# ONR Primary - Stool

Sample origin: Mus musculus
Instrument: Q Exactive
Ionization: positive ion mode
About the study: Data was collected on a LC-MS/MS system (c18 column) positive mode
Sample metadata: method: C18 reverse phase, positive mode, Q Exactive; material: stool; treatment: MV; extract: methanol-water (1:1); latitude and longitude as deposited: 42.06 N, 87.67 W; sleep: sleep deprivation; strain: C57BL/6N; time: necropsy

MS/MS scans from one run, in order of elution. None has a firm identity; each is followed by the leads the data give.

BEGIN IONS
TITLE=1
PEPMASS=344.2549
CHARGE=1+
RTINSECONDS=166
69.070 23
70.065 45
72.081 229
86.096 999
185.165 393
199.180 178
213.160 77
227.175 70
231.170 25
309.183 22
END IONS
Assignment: Tentatively Val-Leu-Ile, CCC(C)C(NC(=O)C(CC(C)C)NC(=O)C(N)C(C)C)C(=O)O or a related isomer (C17H33N3O4, [M+H]+). Class: Polypeptides. (p = 0.51).
Fragment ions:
227.175 C12H23N2O2+
213.160 C11H21N2O2+
199.180 C11H23N2O+
185.165 C10H21N2O+
86.096 C5H12N+
72.081 C4H10N+
70.065 C4H8N+

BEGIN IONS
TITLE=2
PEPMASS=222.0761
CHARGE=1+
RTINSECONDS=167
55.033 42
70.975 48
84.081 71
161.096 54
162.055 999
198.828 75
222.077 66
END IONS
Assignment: Ion formula probably C11H12NO4+. (p = 0.71).
Fragment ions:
222.077 C11H12NO4+ (precursor)
162.055 C9H8NO2+

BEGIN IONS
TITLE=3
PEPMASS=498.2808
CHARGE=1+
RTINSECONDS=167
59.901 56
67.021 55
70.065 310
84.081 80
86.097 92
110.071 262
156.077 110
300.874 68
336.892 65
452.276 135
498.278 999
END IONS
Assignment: Ion formula probably C24H40N3O8+. This scan alone may not settle the call. (p = 0.76).
Fragment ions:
498.278 C24H40N3O8+ (precursor)
452.276 C23H38N3O6+
156.077 C6H10N3O2+
110.071 C5H8N3+
86.097 C5H12N+
84.081 C5H10N+
70.065 C4H8N+

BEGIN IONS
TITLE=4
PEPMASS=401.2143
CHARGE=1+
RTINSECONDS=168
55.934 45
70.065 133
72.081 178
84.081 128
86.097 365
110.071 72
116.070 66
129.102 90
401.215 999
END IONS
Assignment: Fragments with one fitting formula: 116.070 C5H10NO2+, 110.071 C5H8N3+, 86.097 C5H12N+, 84.081 C5H10N+, 72.081 C4H10N+, 70.065 C4H8N+. Possible markers: 110.071 (histidine immonium), 86.097 (leucine or isoleucine immonium), 84.081 (lysine or pipecolate immonium). Formula: undetermined. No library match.

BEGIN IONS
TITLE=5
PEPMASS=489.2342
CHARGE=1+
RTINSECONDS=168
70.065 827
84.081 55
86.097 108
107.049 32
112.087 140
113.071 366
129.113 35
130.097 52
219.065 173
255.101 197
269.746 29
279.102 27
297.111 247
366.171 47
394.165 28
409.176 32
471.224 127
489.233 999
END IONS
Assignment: Neutral losses: H2O to 471.224. Fragments with one fitting formula: 130.097 C5H12N3O+, 113.071 C5H9N2O+, 86.097 C5H12N+, 84.081 C5H10N+, 70.065 C4H8N+. Possible markers: 70.065 (proline immonium). Formula candidates: C24H33N4O7+ (score 0.14, explains 92%). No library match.

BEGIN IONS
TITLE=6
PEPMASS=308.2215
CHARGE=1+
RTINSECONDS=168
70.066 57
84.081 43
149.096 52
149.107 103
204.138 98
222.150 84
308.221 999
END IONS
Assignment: Ion formula probably C18H30NO3+. (p = 0.65).
Fragment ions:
308.221 C18H30NO3+ (precursor)
204.138 C13H18NO+
149.096 C10H13O+
84.081 C5H10N+
70.066 C4H8N+

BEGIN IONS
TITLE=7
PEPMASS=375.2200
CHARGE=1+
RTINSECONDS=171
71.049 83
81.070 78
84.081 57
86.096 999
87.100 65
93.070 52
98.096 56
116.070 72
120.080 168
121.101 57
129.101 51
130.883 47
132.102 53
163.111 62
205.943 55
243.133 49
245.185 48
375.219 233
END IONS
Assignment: Fragments with one fitting formula: 132.102 C6H14NO2+, 121.101 C9H13+, 120.080 C8H10N+, 116.070 C5H10NO2+, 98.096 C6H12N+, 93.070 C7H9+, 86.096 C5H12N+, 84.081 C5H10N+, 81.070 C6H9+, 71.049 C4H7O+. Possible markers: 120.080 (phenylalanine immonium), 86.096 (leucine or isoleucine immonium). Formula: undetermined. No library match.

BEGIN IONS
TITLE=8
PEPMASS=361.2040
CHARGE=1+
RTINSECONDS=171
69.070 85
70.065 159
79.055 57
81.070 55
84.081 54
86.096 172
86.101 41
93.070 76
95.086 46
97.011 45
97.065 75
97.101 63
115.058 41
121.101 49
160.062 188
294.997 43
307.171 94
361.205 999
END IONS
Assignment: Neutral losses: 3 H2O to 307.171. Fragments with one fitting formula: 121.101 C9H13+, 97.101 C7H13+, 97.065 C6H9O+, 95.086 C7H11+, 93.070 C7H9+, 86.096 C5H12N+, 84.081 C5H10N+, 81.070 C6H9+, 79.055 C6H7+, 70.065 C4H8N+, 69.070 C5H9+. Possible markers: 86.096 (leucine or isoleucine immonium), 84.081 (lysine or pipecolate immonium), 70.065 (proline immonium). Formula: undetermined. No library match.

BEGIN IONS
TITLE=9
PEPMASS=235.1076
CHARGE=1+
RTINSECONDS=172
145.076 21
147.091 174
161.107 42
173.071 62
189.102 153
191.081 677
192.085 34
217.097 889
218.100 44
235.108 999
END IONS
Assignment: [M+H]+ of C12H14N2O3; best candidate, uncertain: 4-(2-hydroxyethyl)-6,7-dimethyl-1H-quinoxaline-2,3-dione, Cc1cc2[nH]c(=O)c(=O)n(CCO)c2cc1C. (p = 0.56).
Fragment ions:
235.108 C12H15N2O3+ (precursor)
217.097 C12H13N2O2+
191.081 C10H11N2O2+
189.102 C11H13N2O+
173.071 C10H9N2O+
161.107 C10H13N2+
147.091 C9H11N2+
Structure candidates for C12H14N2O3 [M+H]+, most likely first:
4-(2-hydroxyethyl)-6,7-dimethyl-1H-quinoxaline-2,3-dione, Cc1cc2[nH]c(=O)c(=O)n(CCO)c2cc1C (0.56)
not listed (0.44)

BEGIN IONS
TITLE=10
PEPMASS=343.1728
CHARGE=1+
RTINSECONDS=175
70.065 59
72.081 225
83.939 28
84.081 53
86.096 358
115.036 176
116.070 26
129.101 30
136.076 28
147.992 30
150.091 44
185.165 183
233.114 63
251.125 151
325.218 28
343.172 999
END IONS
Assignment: Fragments with one fitting formula: 136.076 C8H10NO+, 116.070 C5H10NO2+, 86.096 C5H12N+, 84.081 C5H10N+, 72.081 C4H10N+, 70.065 C4H8N+. Possible markers: 86.096 (leucine or isoleucine immonium), 70.065 (proline immonium). Formula: undetermined. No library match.

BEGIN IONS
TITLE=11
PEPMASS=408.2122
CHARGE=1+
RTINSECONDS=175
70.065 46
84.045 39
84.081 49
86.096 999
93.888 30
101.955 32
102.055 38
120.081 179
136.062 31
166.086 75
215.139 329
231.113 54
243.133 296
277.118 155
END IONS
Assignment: Tentatively Ile-Glu-Phe, CCC(C)C(N)C(=O)NC(CCC(=O)O)C(=O)NC(Cc1ccccc1)C(=O)O or a related isomer (C20H29N3O6, [M+H]+). (p = 0.53).
Fragment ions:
277.118 C14H17N2O4+
243.133 C11H19N2O4+
231.113 C13H15N2O2+
215.139 C10H19N2O3+
166.086 C9H12NO2+
120.081 C8H10N+
86.096 C5H12N+
84.081 C5H10N+
70.065 C4H8N+
Structure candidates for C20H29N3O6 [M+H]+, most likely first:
Ile-Glu-Phe, CCC(C)C(N)C(=O)NC(CCC(=O)O)C(=O)NC(Cc1ccccc1)C(=O)O (0.34)
Leu-Glu-Phe, CC(C)CC(N)C(=O)NC(CCC(=O)O)C(=O)NC(Cc1ccccc1)C(=O)O (0.09)
Glu-Ile-Phe, CCC(C)C(NC(=O)C(N)CCC(=O)O)C(=O)NC(Cc1ccccc1)C(=O)O (0.04)
not listed (0.53)

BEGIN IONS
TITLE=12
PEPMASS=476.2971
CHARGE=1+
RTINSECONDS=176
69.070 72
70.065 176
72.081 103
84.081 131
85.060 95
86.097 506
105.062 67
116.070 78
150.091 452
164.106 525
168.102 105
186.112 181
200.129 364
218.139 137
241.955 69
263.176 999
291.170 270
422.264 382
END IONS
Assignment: Neutral losses: 3 H2O to 422.264. Fragments with one fitting formula: 150.091 C9H12NO+, 116.070 C5H10NO2+, 86.097 C5H12N+, 84.081 C5H10N+, 72.081 C4H10N+, 70.065 C4H8N+, 69.070 C5H9+. Possible markers: 86.097 (leucine or isoleucine immonium), 70.065 (proline immonium). Formula: undetermined. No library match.

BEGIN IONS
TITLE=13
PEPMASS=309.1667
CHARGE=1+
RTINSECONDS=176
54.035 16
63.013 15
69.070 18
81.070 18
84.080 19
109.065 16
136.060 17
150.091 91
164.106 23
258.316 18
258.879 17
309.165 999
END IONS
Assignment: Fragments with one fitting formula: 84.080 C5H10N+, 81.070 C6H9+, 69.070 C5H9+. Possible markers: 84.080 (lysine or pipecolate immonium). Formula: undetermined. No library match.

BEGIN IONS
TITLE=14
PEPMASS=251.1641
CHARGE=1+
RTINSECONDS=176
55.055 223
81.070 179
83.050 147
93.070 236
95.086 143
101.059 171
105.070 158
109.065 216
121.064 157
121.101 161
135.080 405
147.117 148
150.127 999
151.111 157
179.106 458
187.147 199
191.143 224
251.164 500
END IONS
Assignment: Neutral losses: C2H4O2 to 191.143, CH2O2 + H2O to 187.147. Fragments with one fitting formula: 147.117 C11H15+, 121.101 C9H13+, 109.065 C7H9O+, 105.070 C8H9+, 95.086 C7H11+, 93.070 C7H9+, 83.050 C5H7O+, 81.070 C6H9+, 55.055 C4H7+. Formula: undetermined. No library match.

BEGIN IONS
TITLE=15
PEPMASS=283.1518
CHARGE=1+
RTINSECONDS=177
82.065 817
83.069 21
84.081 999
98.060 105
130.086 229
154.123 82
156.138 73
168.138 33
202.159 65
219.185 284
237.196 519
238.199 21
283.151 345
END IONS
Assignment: Fragments with one fitting formula: 154.123 C9H16NO+, 130.086 C6H12NO2+, 98.060 C5H8NO+, 84.081 C5H10N+, 82.065 C5H8N+. Possible markers: 84.081 (lysine or pipecolate immonium). Formula: undetermined. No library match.

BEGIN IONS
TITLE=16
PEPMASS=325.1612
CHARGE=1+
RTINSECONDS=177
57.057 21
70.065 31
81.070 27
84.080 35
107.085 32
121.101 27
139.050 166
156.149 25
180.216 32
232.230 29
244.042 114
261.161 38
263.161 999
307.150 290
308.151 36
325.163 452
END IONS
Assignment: Ion formula probably C15H26NaO6+. Another ion of the same compound would help confirm this. (p = 0.87).
Fragment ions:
325.163 C15H26NaO6+ (precursor)
307.150 C15H24NaO5+
263.161 C14H24NaO3+

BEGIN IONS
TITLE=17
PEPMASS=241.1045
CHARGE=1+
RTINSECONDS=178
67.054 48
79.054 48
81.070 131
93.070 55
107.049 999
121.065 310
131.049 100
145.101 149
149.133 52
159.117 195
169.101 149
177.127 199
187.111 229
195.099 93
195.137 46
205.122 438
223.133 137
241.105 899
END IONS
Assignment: Ion formula probably C10H18NaO5+. Another ion of the same compound would help confirm this.

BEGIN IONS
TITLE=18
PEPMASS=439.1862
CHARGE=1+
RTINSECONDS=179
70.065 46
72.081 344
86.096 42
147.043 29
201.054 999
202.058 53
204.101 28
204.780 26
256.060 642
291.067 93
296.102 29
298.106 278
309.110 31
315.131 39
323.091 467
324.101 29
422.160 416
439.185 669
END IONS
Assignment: C24H27N2O6+; most likely C24H26N2O6 as [M+H]+. No structure assigned. (p = 0.87).
Fragment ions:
439.185 C24H27N2O6+ (precursor)
422.160 C24H24NO6+
323.091 C19H15O5+
298.106 C17H16NO4+
256.060 C14H10NO4+
201.054 C12H9O3+
86.096 C5H12N+
72.081 C4H10N+
70.065 C4H8N+

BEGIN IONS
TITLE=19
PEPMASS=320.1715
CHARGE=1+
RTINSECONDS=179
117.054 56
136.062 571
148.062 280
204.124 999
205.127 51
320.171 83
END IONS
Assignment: C15H22N5O3+; most likely C15H21N5O3 as [M+H]+. No structure assigned. (p = 0.99).
Fragment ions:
320.171 C15H22N5O3+ (precursor)
204.124 C10H14N5+
148.062 C6H6N5+
136.062 C5H6N5+
117.054 C5H9O3+
Structure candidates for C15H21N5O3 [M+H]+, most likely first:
CC(C)=CCNc1ncnc2c1ncn2C1CC(O)C(CO)O1 (0.30)
5  -Deoxy-deoxyzeatin riboside, CC(C)=CCNc1ncnc2c1ncn2C1OC(C)C(O)C1O (0.04)
not listed (0.66)

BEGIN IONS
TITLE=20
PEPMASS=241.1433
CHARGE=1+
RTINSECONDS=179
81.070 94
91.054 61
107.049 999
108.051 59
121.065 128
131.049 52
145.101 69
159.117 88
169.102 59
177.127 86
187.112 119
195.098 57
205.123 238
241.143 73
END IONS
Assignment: Ion formula probably C13H21O4+. This scan alone may not settle the call. (p = 0.72).
Fragment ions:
241.143 C13H21O4+ (precursor)
205.123 C13H17O2+
187.112 C13H15O+
177.127 C12H17O+
169.102 C13H13+
159.117 C12H15+
145.101 C11H13+
131.049 C9H7O+
121.065 C8H9O+
107.049 C7H7O+
91.054 C7H7+
81.070 C6H9+

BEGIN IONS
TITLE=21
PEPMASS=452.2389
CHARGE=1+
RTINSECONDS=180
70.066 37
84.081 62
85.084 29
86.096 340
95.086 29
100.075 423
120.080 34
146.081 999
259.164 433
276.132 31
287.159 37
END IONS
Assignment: C22H34N3O7+; most likely C22H33N3O7 as [M+H]+. No structure assigned. (p = 0.89).
Fragment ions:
259.164 C12H23N2O4+
146.081 C6H12NO3+
100.075 C5H10NO+
86.096 C5H12N+
84.081 C5H10N+

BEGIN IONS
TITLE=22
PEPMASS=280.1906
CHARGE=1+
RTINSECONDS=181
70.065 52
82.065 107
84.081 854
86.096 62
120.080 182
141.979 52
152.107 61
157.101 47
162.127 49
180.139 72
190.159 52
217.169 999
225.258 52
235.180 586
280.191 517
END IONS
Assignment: Fragments with one fitting formula: 152.107 C9H14NO+, 120.080 C8H10N+, 86.096 C5H12N+, 84.081 C5H10N+, 82.065 C5H8N+, 70.065 C4H8N+. Possible markers: 120.080 (phenylalanine immonium), 84.081 (lysine or pipecolate immonium). Formula: undetermined. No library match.

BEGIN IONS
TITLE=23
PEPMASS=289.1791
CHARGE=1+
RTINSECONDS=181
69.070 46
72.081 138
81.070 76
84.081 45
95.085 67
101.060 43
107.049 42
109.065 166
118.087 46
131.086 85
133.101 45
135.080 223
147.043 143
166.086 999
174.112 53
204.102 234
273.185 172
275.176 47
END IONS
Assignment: Fragments with one fitting formula: 131.086 C10H11+, 95.085 C7H11+, 81.070 C6H9+, 72.081 C4H10N+. Formula: undetermined. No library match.

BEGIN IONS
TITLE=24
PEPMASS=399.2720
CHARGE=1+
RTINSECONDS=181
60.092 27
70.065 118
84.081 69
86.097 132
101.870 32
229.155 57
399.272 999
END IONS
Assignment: Fragments with one fitting formula: 86.097 C5H12N+, 84.081 C5H10N+, 70.065 C4H8N+. Possible markers: 86.097 (leucine or isoleucine immonium), 84.081 (lysine or pipecolate immonium), 70.065 (proline immonium). Formula: undetermined. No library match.

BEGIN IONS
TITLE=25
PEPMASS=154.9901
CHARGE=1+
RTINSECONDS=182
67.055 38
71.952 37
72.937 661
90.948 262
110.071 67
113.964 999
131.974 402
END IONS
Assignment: Reads as inorganic or metal-containing ion. (p = 0.80)
